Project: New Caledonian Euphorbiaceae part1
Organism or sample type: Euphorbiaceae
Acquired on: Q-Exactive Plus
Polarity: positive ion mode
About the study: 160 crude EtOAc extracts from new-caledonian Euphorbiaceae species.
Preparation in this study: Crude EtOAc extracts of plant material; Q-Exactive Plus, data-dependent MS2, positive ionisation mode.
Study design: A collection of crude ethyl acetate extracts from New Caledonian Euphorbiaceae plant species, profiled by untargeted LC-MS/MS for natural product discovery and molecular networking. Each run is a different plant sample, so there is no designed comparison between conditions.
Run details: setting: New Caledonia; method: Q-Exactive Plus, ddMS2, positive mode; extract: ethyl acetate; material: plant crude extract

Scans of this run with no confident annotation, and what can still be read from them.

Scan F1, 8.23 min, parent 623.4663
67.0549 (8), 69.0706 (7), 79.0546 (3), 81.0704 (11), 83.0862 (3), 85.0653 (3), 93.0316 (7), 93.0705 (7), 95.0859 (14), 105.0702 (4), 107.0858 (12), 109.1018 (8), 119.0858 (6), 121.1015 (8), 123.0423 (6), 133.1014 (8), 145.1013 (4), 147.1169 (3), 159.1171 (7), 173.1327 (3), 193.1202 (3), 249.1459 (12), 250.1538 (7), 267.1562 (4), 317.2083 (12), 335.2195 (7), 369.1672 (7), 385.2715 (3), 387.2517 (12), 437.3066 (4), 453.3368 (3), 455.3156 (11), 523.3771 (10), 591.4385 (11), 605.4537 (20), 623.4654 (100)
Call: By mass alone: 173.1327 C13H17+, 159.1171 C12H15+, 147.1169 C11H15+, 119.0858 C9H11+, 109.1018 C8H13+, 107.0858 C8H11+, 105.0702 C8H9+, 95.0859 C7H11+, 93.0705 C7H9+, 85.0653 C5H9O+, 83.0862 C6H11+, 81.0704 C6H9+, 79.0546 C6H7+.

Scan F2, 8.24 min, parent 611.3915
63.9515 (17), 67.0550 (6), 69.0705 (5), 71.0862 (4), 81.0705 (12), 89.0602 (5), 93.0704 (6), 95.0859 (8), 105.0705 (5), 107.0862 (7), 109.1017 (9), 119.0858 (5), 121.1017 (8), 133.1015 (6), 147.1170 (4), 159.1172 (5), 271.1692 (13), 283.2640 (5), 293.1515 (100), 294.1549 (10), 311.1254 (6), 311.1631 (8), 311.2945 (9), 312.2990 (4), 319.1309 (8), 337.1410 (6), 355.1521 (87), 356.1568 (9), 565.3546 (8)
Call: By mass alone: 159.1172 C12H15+, 109.1017 C8H13+, 107.0862 C8H11+, 95.0859 C7H11+, 93.0704 C7H9+, 89.0602 C4H9O2+, 81.0705 C6H9+.

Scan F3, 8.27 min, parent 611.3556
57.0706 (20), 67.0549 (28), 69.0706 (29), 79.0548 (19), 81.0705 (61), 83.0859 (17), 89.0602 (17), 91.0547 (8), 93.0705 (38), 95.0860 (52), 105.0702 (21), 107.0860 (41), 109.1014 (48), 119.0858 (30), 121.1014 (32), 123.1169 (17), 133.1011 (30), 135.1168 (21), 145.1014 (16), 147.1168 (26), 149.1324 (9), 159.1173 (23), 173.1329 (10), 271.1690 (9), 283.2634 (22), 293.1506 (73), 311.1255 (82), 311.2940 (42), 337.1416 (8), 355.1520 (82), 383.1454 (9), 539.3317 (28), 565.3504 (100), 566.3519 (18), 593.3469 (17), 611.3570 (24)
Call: By mass alone: 173.1329 C13H17+, 159.1173 C12H15+, 149.1324 C11H17+, 147.1168 C11H15+, 123.1169 C9H15+, 119.0858 C9H11+, 109.1014 C8H13+, 107.0860 C8H11+, 105.0702 C8H9+, 95.0860 C7H11+, 93.0705 C7H9+, 91.0547 C7H7+, 89.0602 C4H9O2+, 83.0859 C6H11+, 81.0705 C6H9+, 79.0548 C6H7+, 67.0549 C5H7+. Often a marker: 89.0602 (polyethylene glycol unit); isomers are possible.

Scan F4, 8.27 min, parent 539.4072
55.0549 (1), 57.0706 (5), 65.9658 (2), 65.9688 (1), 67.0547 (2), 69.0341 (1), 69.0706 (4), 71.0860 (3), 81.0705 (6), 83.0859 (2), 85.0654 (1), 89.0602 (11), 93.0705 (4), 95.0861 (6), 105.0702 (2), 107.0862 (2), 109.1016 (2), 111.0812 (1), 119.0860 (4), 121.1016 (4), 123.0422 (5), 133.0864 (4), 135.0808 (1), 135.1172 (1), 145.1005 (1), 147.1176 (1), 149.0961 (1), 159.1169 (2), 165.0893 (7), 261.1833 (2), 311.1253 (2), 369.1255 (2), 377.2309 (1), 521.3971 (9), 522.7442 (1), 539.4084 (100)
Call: By mass alone: 159.1169 C12H15+, 149.0961 C10H13O+, 135.0808 C9H11O+, 119.0860 C9H11+, 109.1016 C8H13+, 107.0862 C8H11+, 105.0702 C8H9+, 95.0861 C7H11+, 93.0705 C7H9+, 89.0602 C4H9O2+, 85.0654 C5H9O+, 83.0859 C6H11+, 81.0705 C6H9+, 71.0860 C5H11+, 69.0341 C4H5O+, 67.0547 C5H7+. Often a marker: 89.0602 (polyethylene glycol unit); isomers are possible.

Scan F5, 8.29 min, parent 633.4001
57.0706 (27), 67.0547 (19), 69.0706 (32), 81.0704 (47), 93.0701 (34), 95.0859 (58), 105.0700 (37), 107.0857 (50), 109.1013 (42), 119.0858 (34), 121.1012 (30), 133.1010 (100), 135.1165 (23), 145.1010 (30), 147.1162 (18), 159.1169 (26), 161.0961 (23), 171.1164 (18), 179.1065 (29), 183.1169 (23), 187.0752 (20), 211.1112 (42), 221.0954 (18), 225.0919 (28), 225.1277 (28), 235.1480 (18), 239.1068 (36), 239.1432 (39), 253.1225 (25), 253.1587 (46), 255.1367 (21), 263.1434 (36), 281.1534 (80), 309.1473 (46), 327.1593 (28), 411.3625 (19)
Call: By mass alone: 159.1169 C12H15+, 119.0858 C9H11+, 109.1013 C8H13+, 107.0857 C8H11+, 105.0700 C8H9+, 95.0859 C7H11+, 93.0701 C7H9+, 81.0704 C6H9+, 67.0547 C5H7+.

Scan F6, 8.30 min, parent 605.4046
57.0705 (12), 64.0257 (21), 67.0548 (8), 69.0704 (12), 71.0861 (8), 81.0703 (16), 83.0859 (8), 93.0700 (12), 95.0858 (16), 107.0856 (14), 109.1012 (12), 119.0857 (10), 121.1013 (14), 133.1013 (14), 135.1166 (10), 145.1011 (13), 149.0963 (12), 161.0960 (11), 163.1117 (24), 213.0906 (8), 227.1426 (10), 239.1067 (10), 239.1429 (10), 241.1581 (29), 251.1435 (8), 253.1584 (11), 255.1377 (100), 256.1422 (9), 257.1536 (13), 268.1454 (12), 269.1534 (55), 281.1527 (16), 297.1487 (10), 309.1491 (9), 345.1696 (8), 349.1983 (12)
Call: By mass alone: 163.1117 C11H15O+, 161.0960 C11H13O+, 149.0963 C10H13O+, 119.0857 C9H11+, 109.1012 C8H13+, 107.0856 C8H11+, 95.0858 C7H11+, 93.0700 C7H9+, 83.0859 C6H11+, 81.0703 C6H9+, 71.0861 C5H11+, 69.0704 C5H9+, 67.0548 C5H7+, 57.0705 C4H9+.

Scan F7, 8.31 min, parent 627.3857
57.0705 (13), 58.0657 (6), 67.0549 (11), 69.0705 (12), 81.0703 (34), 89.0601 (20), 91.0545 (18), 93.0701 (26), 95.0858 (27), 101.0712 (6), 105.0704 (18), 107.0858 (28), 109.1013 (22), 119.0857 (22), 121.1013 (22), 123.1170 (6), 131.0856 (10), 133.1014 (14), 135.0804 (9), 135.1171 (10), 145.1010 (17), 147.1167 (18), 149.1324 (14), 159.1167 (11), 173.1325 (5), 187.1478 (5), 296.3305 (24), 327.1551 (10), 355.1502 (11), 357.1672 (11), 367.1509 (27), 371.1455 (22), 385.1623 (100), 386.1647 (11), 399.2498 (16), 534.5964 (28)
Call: By mass alone: 173.1325 C13H17+, 159.1167 C12H15+, 149.1324 C11H17+, 147.1167 C11H15+, 135.0804 C9H11O+, 131.0856 C10H11+, 123.1170 C9H15+, 119.0857 C9H11+, 109.1013 C8H13+, 107.0858 C8H11+, 105.0704 C8H9+, 101.0712 C4H9N2O+, 95.0858 C7H11+, 93.0701 C7H9+, 91.0545 C7H7+, 89.0601 C4H9O2+, 81.0703 C6H9+, 69.0705 C5H9+, 58.0657 C3H8N+, 57.0705 C4H9+. Often a marker: 91.0545 (benzyl or tropylium), 89.0601 (polyethylene glycol unit); isomers are possible.

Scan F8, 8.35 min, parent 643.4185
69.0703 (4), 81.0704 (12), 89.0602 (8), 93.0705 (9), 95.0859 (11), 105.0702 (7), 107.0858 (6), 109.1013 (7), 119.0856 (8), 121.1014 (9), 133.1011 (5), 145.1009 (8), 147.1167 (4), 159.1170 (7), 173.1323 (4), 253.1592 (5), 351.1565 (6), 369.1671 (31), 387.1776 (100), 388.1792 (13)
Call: By mass alone: 159.1170 C12H15+, 119.0856 C9H11+, 109.1013 C8H13+, 107.0858 C8H11+, 105.0702 C8H9+, 95.0859 C7H11+, 93.0705 C7H9+, 89.0602 C4H9O2+, 81.0704 C6H9+.
